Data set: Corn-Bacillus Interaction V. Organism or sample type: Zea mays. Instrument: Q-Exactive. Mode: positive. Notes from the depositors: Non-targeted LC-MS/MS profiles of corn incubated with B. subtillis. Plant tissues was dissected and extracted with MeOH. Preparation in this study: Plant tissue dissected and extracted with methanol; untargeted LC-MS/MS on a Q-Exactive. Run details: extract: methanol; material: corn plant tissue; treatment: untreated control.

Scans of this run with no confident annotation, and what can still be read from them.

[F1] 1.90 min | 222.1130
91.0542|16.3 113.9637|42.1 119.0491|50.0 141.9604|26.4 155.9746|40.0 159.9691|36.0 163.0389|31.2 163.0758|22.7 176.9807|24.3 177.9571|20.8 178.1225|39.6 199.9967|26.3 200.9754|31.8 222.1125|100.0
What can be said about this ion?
Best ion formula, uncertain: C12H16NO3+.

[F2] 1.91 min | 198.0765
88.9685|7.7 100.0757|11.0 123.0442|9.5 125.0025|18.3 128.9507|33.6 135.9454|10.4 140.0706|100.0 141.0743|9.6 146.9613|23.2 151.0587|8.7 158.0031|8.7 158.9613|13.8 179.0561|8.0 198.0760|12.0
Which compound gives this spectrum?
Best ion formula, uncertain: C9H12NO4+. The call may need more than this one scan.
Annotated peaks: m/z 198.0760 precursor | m/z 140.0706 C7H10NO2+ (loss of C2H2O2) | m/z 123.0442 C7H7O2+ (loss of C2H5NO2) | m/z 100.0757 C5H10NO+ (loss of C4H2O3)
Structure candidates for C9H11NO4 [M+H]+, most likely first: 2-hydroxy-N-(2-hydroxy-4-methoxyphenyl)acetamide, COc1ccc(NC(=O)CO)c(O)c1 11% | none of these 89%

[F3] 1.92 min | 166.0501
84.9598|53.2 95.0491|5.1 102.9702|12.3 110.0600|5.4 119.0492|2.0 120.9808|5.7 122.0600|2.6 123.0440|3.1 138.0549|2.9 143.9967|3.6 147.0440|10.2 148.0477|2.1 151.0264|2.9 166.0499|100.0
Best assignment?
Composition C8H8NO3+; not identified further. Possibly formed in the source.

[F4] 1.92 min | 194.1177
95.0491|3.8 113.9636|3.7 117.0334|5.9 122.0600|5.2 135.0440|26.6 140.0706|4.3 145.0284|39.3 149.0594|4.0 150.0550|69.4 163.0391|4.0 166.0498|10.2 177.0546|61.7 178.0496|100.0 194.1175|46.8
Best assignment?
Best ion formula, uncertain: C11H16NO2+. Some main peaks are unassigned, so the spectrum may be mixed.

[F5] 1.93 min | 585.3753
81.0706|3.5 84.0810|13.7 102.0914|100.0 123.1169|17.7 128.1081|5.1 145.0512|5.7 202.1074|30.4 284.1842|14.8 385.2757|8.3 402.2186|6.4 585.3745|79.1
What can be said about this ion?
Best ion formula, uncertain: C30H53N2O9+.
Annotated peaks: m/z 585.3745 precursor | m/z 284.1842 C15H26NO4+ | m/z 202.1074 C9H16NO4+ | m/z 123.1169 C9H15+ | m/z 102.0914 C5H12NO+ | m/z 84.0810 C5H10N+
Structure candidates for C30H52N2O9 [M+H]+, most likely first: CC1(C)CC(OC(=O)CCC(=O)OC2CC(C)(C)N(CCOC(=O)CCC(=O)O)C(C)(C)C2)CC(C)(C)N1CCO (in silico) 10% | none of these 90%

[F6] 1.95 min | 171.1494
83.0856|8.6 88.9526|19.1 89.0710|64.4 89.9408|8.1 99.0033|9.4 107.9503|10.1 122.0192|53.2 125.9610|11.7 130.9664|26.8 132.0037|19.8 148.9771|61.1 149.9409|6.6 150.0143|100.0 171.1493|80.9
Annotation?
Best ion formula, uncertain: C9H19N2O+. Possibly formed in the source. Some main peaks are unassigned, so the spectrum may be mixed.

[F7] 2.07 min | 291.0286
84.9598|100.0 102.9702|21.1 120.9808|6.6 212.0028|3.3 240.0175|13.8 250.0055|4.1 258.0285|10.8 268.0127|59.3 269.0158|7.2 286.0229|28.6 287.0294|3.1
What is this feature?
Probably not a sample metabolite as such: calcium adduct ion, CaC11H11N2O5+.

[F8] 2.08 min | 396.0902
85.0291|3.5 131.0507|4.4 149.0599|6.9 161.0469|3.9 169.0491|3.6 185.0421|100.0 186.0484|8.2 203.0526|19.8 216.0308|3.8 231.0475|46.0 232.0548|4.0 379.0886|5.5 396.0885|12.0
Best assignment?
Likely DIMBOA + O-Hex, COc1ccc2c(c1)OC(OC1OC(CO)C(O)C(O)C1O)C(=O)N2O or a close isomer (C15H19NO10, [M+Na]+).
Annotated peaks: m/z 396.0885 precursor | m/z 231.0475 C7H12NaO7+ | m/z 203.0526 C6H12NaO6+ | m/z 185.0421 C6H10NaO5+ | m/z 149.0599 C9H9O2+
Structure candidates for C15H19NO10 [M+Na]+, most likely first: DIMBOA + O-Hex, COc1ccc2c(c1)OC(OC1OC(CO)C(O)C(O)C1O)C(=O)N2O 85% | none of these 15%

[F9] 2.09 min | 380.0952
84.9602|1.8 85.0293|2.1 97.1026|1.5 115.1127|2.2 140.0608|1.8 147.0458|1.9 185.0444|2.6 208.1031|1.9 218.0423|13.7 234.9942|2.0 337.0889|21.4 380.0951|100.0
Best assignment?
Best ion formula, uncertain: C15H19NNaO9+.
Annotated peaks: m/z 380.0951 precursor | m/z 337.0889 C14H18NaO8+ (loss of HNCO) | m/z 218.0423 C9H9NNaO4+ | m/z 185.0444 C8H9O5+ | m/z 115.1127 C7H15O+ | m/z 85.0293 C4H5O2+
Structure candidates for C15H19NO9 [M+Na]+, most likely first: cyclo-dopa 5-O-glucoside, O=C(O)C1Cc2cc(OC3OC(CO)C(O)C(O)C3O)c(O)cc2N1 16% | none of these 84%

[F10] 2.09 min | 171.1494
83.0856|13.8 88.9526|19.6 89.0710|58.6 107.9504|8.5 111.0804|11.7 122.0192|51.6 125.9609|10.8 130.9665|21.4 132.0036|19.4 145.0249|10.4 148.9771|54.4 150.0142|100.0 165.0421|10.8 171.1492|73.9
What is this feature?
Best ion formula, uncertain: C9H19N2O+. The call may need more than this one scan. Some main peaks are unassigned, so the spectrum may be mixed.

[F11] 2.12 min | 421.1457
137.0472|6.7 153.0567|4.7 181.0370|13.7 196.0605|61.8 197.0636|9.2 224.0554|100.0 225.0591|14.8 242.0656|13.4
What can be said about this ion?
Likely COc1ccc2c(c1OC)OC(OC1OC(CO)C(O)C(O)C1O)C(=O)N2O or a close isomer (C16H21NO11, [M+NH4]+). Likely class: Organooxygen compounds.
Annotated peaks: m/z 242.0656 C10H12NO6+ | m/z 224.0554 C10H10NO5+ | m/z 196.0605 C9H10NO4+ | m/z 181.0370 C8H7NO4+•
Structure candidates for C16H21NO11 [M+NH4]+, most likely first: COc1ccc2c(c1OC)OC(OC1OC(CO)C(O)C(O)C1O)C(=O)N2O 72% | none of these 28%

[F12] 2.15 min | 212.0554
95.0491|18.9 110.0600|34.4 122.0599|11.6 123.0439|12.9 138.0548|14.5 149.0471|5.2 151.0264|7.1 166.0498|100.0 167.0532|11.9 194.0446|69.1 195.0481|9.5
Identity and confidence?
Likely DIMBOA, COc1ccc2c(c1)OC(O)C(=O)N2O (C9H9NO5, [M+H]+). Likely class: Benzoxazines.
Annotated peaks: m/z 194.0446 C9H8NO4+ (loss of H2O) | m/z 166.0498 C8H8NO3+ (loss of CH2O2) | m/z 138.0548 C7H8NO2+ (loss of C2H2O3) | m/z 123.0439 C7H7O2+ (loss of C2H3NO3) | m/z 122.0599 C7H8NO+ (loss of C2H2O4) | m/z 110.0600 C6H8NO+ | m/z 95.0491 C6H7O+
Structure candidates for C9H9NO5 [M+H]+, most likely first: DIMBOA, COc1ccc2c(c1)OC(O)C(=O)N2O 80% | none of these 20%

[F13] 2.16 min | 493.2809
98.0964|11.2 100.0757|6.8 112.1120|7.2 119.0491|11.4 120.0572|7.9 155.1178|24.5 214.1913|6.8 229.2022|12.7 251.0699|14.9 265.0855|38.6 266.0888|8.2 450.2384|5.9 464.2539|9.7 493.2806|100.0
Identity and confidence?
Tentatively O=C1C2c3cc(ccc3OC2c2ccc(O)cc2)C2CC(O)=NCCCN1CCCCNCCCN2 or a related isomer (C28H36N4O4, [M+H]+). Likely class: 2-arylbenzofuran flavonoids.
Annotated peaks: m/z 493.2806 precursor | m/z 464.2539 C27H34N3O4+ (loss of CH3N) | m/z 450.2384 C26H32N3O4+ (loss of C2H5N) | m/z 265.0855 C17H13O3+ | m/z 251.0699 C16H11O3+ | m/z 229.2022 C11H25N4O+ | m/z 214.1913 C11H24N3O+ | m/z 155.1178 C8H15N2O+ | m/z 120.0572 C8H8O+• | m/z 119.0491 C8H7O+ | m/z 112.1120 C7H14N+ | m/z 100.0757 C5H10NO+ | m/z 98.0964 C6H12N+
Structure candidates for C28H36N4O4 [M+H]+, most likely first: O=C1C2c3cc(ccc3OC2c2ccc(O)cc2)C2CC(O)=NCCCN1CCCCNCCCN2 35% | O=C1CC2NCCCNCCCCN(CCCN1)C(=O)C=Cc1ccc(O)c(c1)Oc1ccc2cc1 12% | O=C1CC2NCCCNCCCCN(CCCN1)C(=O)C1c3c(cccc32)OC1c1ccc(O)cc1 11% | O=C1CC2NCCCCNCCCN(CCCN1)C(=O)C1c3cc2ccc3OC1c1ccc(O)cc1 6% | none of these 36%

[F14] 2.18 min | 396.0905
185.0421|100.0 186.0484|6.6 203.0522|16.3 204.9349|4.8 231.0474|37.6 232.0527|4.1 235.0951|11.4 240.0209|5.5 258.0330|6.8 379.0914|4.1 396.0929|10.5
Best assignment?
Likely DIMBOA + O-Hex, COc1ccc2c(c1)OC(OC1OC(CO)C(O)C(O)C1O)C(=O)N2O or a close isomer (C15H19NO10, [M+Na]+).
Annotated peaks: m/z 396.0929 precursor | m/z 235.0951 C11H16NaO4+ | m/z 231.0474 C7H12NaO7+ | m/z 203.0522 C6H12NaO6+ | m/z 185.0421 C6H10NaO5+
Structure candidates for C15H19NO10 [M+Na]+, most likely first: DIMBOA + O-Hex, COc1ccc2c(c1)OC(OC1OC(CO)C(O)C(O)C1O)C(=O)N2O 83% | none of these 17%

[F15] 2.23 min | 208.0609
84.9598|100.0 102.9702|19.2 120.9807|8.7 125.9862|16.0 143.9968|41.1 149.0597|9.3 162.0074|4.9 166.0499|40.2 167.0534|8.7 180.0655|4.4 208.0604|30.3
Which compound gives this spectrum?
Probably not a sample metabolite as such: calcium adduct ion, CaC4H14N3O4+.

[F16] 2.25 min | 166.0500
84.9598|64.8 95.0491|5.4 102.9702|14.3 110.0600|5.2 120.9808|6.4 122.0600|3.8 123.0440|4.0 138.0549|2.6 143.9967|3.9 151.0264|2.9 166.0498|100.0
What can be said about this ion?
Composition C8H8NO3+; not identified further. Possibly formed in the source.

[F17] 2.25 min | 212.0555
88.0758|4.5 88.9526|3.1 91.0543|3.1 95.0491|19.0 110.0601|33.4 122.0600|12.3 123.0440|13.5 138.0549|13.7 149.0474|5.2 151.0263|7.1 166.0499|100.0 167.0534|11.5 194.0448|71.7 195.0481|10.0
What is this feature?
Likely DIMBOA, COc1ccc2c(c1)OC(O)C(=O)N2O (C9H9NO5, [M+H]+). Likely class: Benzoxazines.
Annotated peaks: m/z 194.0448 C9H8NO4+ (loss of H2O) | m/z 166.0499 C8H8NO3+ (loss of CH2O2) | m/z 138.0549 C7H8NO2+ (loss of C2H2O3) | m/z 123.0440 C7H7O2+ (loss of C2H3NO3) | m/z 122.0600 C7H8NO+ (loss of C2H2O4) | m/z 110.0601 C6H8NO+ | m/z 95.0491 C6H7O+
Structure candidates for C9H9NO5 [M+H]+, most likely first: DIMBOA, COc1ccc2c(c1)OC(O)C(=O)N2O 79% | none of these 21%

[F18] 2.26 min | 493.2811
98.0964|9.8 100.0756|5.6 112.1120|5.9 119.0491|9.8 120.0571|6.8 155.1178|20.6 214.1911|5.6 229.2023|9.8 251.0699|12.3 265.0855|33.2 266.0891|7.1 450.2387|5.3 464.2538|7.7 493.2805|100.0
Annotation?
Tentatively O=C1C2c3cc(ccc3OC2c2ccc(O)cc2)C2CC(O)=NCCCN1CCCCNCCCN2 or a related isomer (C28H36N4O4, [M+H]+). Likely class: 2-arylbenzofuran flavonoids.
Annotated peaks: m/z 493.2805 precursor | m/z 464.2538 C27H34N3O4+ (loss of CH3N) | m/z 450.2387 C26H32N3O4+ (loss of C2H5N) | m/z 265.0855 C17H13O3+ | m/z 251.0699 C16H11O3+ | m/z 229.2023 C11H25N4O+ | m/z 214.1911 C11H24N3O+ | m/z 155.1178 C8H15N2O+ | m/z 120.0571 C8H8O+• | m/z 119.0491 C8H7O+ | m/z 112.1120 C7H14N+ | m/z 100.0756 C5H10NO+ | m/z 98.0964 C6H12N+
Structure candidates for C28H36N4O4 [M+H]+, most likely first: O=C1C2c3cc(ccc3OC2c2ccc(O)cc2)C2CC(O)=NCCCN1CCCCNCCCN2 35% | O=C1CC2NCCCNCCCCN(CCCN1)C(=O)C=Cc1ccc(O)c(c1)Oc1ccc2cc1 12% | O=C1CC2NCCCNCCCCN(CCCN1)C(=O)C1c3c(cccc32)OC1c1ccc(O)cc1 11% | O=C1CC2NCCCCNCCCN(CCCN1)C(=O)C1c3cc2ccc3OC1c1ccc(O)cc1 6% | none of these 36%

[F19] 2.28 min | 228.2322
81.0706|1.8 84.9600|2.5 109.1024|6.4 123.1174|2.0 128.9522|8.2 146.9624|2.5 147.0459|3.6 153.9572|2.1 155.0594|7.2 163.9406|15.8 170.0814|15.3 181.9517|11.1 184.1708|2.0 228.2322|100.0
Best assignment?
Reads as inorganic or metal-containing ion.

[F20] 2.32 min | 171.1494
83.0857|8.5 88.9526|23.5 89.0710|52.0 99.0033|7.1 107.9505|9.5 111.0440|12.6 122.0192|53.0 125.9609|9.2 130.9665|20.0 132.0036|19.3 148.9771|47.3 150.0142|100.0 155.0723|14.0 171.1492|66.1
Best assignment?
Best ion formula, uncertain: C9H19N2O+. Another ion of the same compound would help confirm this. Some main peaks are unassigned, so the spectrum may be mixed.

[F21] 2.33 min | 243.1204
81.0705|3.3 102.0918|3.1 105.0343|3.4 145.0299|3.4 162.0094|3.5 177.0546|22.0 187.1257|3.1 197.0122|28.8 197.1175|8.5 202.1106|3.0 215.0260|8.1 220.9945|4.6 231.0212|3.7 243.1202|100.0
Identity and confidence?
Fragments with one fitting formula: 102.0918 C5H12NO+, 81.0705 C6H9+.

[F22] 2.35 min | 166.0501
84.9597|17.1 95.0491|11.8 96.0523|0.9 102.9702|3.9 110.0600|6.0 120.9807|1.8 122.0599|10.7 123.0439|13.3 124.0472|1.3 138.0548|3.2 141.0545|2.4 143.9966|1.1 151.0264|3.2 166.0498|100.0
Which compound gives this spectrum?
Composition C8H8NO3+; not identified further. Likely class: Benzoxazoles. Possibly formed in the source.
Annotated peaks: m/z 166.0498 precursor | m/z 151.0264 C7H5NO3+• | m/z 138.0548 C7H8NO2+ (loss of CO) | m/z 123.0439 C7H7O2+ (loss of HNCO) | m/z 122.0599 C7H8NO+ (loss of CO2) | m/z 110.0600 C6H8NO+ (loss of C2O2) | m/z 95.0491 C6H7O+ (loss of C2HNO2)

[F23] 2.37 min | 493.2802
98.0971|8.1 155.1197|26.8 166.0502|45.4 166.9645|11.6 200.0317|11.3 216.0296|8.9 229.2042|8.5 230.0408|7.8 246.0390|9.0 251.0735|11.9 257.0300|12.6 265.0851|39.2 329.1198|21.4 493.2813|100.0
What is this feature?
Likely formula C28H36N4O4 ([M+H]+, ion C28H37N4O4+). This scan alone may not settle the call.
Annotated peaks: m/z 493.2813 precursor | m/z 265.0851 C17H13O3+ | m/z 246.0390 C10H6N4O4+• | m/z 216.0296 C11H6NO4+ | m/z 166.0502 C8H8NO3+ | m/z 98.0971 C6H12N+
Structure candidates for C28H36N4O4 [M+H]+, most likely first: O=C1C2c3cc(ccc3OC2c2ccc(O)cc2)C2CC(O)=NCCCN1CCCCNCCCN2 28% | O=C1CC2NCCCNCCCCN(CCCN1)C(=O)C=Cc1ccc(O)c(c1)Oc1ccc2cc1 8% | O=C1CC2NCCCNCCCCN(CCCN1)C(=O)C1c3c(cccc32)OC1c1ccc(O)cc1 4% | none of these 60%

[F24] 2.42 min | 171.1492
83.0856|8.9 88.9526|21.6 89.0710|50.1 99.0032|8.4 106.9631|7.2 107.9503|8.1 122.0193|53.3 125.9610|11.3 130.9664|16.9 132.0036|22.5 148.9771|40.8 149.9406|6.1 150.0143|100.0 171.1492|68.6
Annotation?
Best ion formula, uncertain: C9H19N2O+. Another ion of the same compound would help confirm this. Some main peaks are unassigned, so the spectrum may be mixed.

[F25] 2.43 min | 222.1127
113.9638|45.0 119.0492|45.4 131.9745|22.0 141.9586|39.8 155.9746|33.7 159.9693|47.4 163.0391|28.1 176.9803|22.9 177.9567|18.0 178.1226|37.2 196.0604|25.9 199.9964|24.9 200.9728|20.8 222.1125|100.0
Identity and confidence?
Composition C12H16NO3+; not identified further. This scan alone may not settle the call. Some main peaks are unassigned, so the spectrum may be mixed.

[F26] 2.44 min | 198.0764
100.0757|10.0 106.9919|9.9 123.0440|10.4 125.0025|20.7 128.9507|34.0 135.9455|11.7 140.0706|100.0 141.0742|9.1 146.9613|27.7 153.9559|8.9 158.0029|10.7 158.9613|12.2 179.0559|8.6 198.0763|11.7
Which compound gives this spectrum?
Best ion formula, uncertain: C9H12NO4+. This scan alone may not settle the call.

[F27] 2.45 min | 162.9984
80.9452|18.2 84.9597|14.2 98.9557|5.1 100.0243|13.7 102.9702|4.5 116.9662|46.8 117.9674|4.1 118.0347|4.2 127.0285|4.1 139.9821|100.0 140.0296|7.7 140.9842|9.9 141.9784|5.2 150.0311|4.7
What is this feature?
Reads as inorganic or metal-containing ion.

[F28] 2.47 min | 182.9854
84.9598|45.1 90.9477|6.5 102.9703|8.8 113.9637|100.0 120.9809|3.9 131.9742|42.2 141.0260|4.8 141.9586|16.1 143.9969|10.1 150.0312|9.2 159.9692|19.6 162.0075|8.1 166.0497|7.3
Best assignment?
Reads as inorganic or metal-containing ion.

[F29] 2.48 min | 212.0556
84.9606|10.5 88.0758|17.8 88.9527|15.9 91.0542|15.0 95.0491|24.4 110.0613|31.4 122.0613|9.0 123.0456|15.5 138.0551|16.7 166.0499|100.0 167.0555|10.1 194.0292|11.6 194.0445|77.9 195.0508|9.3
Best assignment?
Tentatively DIMBOA, COc1ccc2c(c1)OC(O)C(=O)N2O (C9H9NO5, [M+H]+). Likely class: Benzoxazines.
Annotated peaks: m/z 194.0445 C9H8NO4+ (loss of H2O) | m/z 166.0499 C8H8NO3+ (loss of CH2O2) | m/z 138.0551 C7H8NO2+ (loss of C2H2O3) | m/z 95.0491 C6H7O+ | m/z 91.0542 C7H7+
Structure candidates for C9H9NO5 [M+H]+, most likely first: DIMBOA, COc1ccc2c(c1)OC(O)C(=O)N2O 69% | N-hydroxy-N-(2-hydroxy-4-methoxyphenyl)-2-oxoacetamide, COc1ccc(N(O)C(=O)C=O)c(O)c1 5% | 4-hydroxy-7-methoxy-4-oxido-1,4-benzoxazin-4-ium-2-ol, COc1ccc2c(c1)OC(O)=C[N+]2([O-])O 4% | none of these 22%
